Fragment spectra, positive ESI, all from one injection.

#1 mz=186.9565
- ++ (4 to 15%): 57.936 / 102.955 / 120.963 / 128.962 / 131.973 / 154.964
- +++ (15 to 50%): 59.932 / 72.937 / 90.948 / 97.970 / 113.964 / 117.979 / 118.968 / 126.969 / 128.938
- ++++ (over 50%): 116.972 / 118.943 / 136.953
Reads as inorganic or metal-containing ion. Confidence 0.80. It comes off at 12.5 min.

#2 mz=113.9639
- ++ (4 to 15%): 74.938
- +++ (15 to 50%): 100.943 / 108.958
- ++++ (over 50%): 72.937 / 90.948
Reads as inorganic or metal-containing ion. Confidence 0.80. It comes off at 12.4 min.

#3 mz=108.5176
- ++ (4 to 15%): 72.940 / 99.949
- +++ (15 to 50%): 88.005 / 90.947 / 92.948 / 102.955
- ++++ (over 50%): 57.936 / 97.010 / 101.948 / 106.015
Reads as inorganic or metal-containing ion. This scan alone may not settle the call. Confidence 0.77. It comes off at 12.2 min.

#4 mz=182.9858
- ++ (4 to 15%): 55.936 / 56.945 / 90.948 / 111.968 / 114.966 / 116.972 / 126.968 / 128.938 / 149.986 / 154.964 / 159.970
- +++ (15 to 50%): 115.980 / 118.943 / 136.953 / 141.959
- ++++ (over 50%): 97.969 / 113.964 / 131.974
Reads as inorganic or metal-containing ion. Confidence 0.80. It comes off at 12.4 min.

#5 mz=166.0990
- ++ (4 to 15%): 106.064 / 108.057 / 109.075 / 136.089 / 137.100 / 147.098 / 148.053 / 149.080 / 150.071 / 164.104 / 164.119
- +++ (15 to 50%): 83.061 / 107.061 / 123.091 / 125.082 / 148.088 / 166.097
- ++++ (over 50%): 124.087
Ion C8H12N3O+, likely [M+H]+ of C8H11N3O; structure open. Confidence 0.84. It comes off at 12.2 min.
Chance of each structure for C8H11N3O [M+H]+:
N-(2,4-diaminophenyl)acetamide, CC(=O)Nc1ccc(N)cc1N, p=13%
CC(=O)Nc1cc(C)cc(N)n1 (in silico), p=3%
something else, p=84%
Fragment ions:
83.061: C4H7N2+ (C4H5NO lost)
106.064: C7H8N+ (CH4N2O lost)
107.061: C6H7N2+ (C2H5NO lost)
109.075: C6H9N2+ (C2H3NO lost)
123.091: C7H11N2+ (HNCO lost)
124.087: C6H10N3+ (C2H2O lost)
136.089: C7H10N3+ (CH2O lost)
148.088: C8H10N3+ (H2O lost)
166.097: C8H12N3O+ precursor

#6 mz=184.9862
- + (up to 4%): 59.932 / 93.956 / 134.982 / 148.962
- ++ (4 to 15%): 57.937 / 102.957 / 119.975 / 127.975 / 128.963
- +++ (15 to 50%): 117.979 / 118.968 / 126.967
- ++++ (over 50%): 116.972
Reads as inorganic or metal-containing ion. Confidence 0.80. It comes off at 12.2 min.

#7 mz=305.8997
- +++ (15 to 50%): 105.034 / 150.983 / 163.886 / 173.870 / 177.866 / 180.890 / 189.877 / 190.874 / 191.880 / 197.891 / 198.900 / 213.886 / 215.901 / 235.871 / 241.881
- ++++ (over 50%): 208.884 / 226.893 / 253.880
Reads as inorganic or metal-containing ion. Confidence 0.80. It comes off at 12.4 min.

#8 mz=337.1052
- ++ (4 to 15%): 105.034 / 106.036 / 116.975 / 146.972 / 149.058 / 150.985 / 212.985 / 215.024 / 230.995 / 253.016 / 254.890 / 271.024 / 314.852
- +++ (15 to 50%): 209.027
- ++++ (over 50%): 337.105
Best ion formula, uncertain: C18H18NaO5+. This scan alone may not settle the call. It comes off at 12.4 min.

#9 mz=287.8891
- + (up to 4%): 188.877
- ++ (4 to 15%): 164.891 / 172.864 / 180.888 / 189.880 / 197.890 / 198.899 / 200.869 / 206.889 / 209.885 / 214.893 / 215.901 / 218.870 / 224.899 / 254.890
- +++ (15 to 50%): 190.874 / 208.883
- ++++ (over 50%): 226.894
Reads as inorganic or metal-containing ion. Confidence 0.80. It comes off at 12.5 min.

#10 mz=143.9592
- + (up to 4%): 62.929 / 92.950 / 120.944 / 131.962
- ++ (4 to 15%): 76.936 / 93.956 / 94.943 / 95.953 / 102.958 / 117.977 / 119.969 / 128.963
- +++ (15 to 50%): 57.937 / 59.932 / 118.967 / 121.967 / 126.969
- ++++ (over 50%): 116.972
Reads as inorganic or metal-containing ion. Confidence 0.80. It comes off at 12.2 min.

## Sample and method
Source: Homo sapiens
MS platform: maXis
Preparation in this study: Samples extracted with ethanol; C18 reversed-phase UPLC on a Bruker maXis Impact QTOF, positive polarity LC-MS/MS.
Material: skin swab
Method: C18 RP-UPLC maXis Impact positive mode
Clinical group: healthy late preterm infant
Tags: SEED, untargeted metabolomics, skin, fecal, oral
